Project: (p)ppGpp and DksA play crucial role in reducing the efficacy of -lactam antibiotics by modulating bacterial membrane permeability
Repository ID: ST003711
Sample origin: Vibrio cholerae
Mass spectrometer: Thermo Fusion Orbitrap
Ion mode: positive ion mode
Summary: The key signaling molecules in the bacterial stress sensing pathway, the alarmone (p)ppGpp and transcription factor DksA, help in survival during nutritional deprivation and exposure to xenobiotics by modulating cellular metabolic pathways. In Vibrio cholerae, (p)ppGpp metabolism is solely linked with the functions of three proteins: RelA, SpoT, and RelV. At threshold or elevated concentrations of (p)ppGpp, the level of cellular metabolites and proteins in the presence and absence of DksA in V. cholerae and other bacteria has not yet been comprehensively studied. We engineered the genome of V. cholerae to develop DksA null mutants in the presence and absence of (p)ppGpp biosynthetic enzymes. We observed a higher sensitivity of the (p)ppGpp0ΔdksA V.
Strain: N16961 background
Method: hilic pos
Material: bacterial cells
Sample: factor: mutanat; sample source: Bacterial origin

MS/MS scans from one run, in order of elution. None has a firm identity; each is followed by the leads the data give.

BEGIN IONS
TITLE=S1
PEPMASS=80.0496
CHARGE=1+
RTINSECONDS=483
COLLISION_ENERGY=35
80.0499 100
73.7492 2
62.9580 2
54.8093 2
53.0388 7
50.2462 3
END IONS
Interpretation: Mass differences fit HCN to 53.0388. The ion is C5H6N+. This scan alone may not settle the call.

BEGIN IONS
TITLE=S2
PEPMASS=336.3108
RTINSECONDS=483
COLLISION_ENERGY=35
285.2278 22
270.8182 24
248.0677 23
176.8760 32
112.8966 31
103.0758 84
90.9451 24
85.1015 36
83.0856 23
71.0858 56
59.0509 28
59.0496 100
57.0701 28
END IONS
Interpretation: Tentative composition C18H42NO4+. This scan alone may not settle the call.
Ranked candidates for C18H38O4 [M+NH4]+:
  1-[2-[2-(2-methoxyethoxy)ethoxy]ethoxy]undecane, CCCCCCCCCCCOCCOCCOCCOC (26%)
  none of these (74%)

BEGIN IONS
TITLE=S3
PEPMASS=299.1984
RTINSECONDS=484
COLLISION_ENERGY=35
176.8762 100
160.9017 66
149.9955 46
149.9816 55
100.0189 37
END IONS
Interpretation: The ion is C15H32KO3+. This ion alone may not settle the call. Much of the strong signal is not assigned to this ion.

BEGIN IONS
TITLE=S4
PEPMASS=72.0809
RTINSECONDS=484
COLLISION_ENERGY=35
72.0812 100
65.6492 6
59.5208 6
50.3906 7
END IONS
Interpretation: The ion is C4H10N+. This ion alone may not settle the call.

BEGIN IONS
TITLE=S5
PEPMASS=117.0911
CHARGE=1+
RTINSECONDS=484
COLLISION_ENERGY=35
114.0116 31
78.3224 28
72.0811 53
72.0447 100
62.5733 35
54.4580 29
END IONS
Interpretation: The ion is C6H13O2+. May be an in-source fragment. Much of the strong signal is not assigned to this ion.

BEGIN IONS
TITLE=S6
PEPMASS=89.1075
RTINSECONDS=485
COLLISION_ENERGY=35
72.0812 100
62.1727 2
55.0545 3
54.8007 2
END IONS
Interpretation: Mass differences fit NH3 to 72.0812. Likely Putrescine, NCCCCN (C4H12N2, [M+H]+).
Ranked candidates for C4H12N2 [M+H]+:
  Putrescine, NCCCCN (76%)
  none of these (24%)

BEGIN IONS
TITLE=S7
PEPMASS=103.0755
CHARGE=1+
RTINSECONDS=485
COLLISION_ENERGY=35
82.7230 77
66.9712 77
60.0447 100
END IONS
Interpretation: The ion is C5H11O2+. This scan alone may not settle the call. Much of the strong signal is not assigned to this ion.

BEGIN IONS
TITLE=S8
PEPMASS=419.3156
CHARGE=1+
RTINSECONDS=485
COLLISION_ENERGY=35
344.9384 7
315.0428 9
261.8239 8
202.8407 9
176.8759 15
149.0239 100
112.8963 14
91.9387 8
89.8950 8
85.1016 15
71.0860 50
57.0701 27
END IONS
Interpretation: Candidate ion formulas, none certain: C26H43O4+ (score 0.74, explains 51%). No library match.

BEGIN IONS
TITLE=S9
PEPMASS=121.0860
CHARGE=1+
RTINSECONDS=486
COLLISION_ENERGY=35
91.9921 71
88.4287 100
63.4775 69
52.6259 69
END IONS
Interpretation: Tentative composition C5H13O3+. This scan alone may not settle the call. Much of the strong signal is not assigned to this ion.

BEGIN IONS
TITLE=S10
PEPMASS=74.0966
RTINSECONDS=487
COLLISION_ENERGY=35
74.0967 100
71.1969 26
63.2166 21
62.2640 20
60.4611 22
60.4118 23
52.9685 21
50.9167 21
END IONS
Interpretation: The ion is C4H12N+. This scan alone may not settle the call. Much of the strong signal is not assigned to this ion.

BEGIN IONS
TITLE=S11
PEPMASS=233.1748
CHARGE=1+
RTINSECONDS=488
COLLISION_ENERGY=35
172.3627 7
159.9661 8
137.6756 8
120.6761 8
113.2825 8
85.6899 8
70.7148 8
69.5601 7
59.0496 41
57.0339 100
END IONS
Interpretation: Fragment formulas: 59.0496 C3H7O+, 57.0339 C3H5O+. The ion is C12H25O4+.
Ranked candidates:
  3-[3-(3-prop-2-enoxypropoxy)propoxy]propan-1-ol, C=CCOCCCOCCCOCCCO as [M+H]+ (6%)
  Tetrapropylene glycol, CC(O)COC(C)COC(C)COC(C)CO as [M+H-H2O]+ (6%)
  CC=COC(C)COCC(C)OCC(C)O as [M+H]+ (in silico) (4%)
  none of these (84%)

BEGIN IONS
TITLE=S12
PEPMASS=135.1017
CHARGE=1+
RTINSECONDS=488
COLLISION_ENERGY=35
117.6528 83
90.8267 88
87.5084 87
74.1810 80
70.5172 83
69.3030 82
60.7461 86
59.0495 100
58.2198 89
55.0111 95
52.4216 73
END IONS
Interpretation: The ion is C6H15O3+. This scan alone may not settle the call. Much of the strong signal is not assigned to this ion.

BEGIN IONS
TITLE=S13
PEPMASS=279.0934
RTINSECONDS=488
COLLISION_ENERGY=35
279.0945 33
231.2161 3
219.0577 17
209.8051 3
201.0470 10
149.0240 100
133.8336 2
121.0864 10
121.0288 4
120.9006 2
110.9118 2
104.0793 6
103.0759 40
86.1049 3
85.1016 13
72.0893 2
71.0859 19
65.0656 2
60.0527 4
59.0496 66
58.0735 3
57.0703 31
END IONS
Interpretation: Tentative composition C18H16OP+. The spectrum may be mixed.

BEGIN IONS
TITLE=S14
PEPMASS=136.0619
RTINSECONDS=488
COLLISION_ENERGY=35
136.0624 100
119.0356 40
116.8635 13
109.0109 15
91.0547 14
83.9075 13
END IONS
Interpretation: Mass differences fit NH3 to 119.0356. The ion is C5H6N5+.

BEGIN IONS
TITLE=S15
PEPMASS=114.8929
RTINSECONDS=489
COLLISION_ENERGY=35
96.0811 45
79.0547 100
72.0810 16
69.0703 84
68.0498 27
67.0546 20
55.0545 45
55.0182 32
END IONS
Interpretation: No formula scored well. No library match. The spectrum may be mixed.
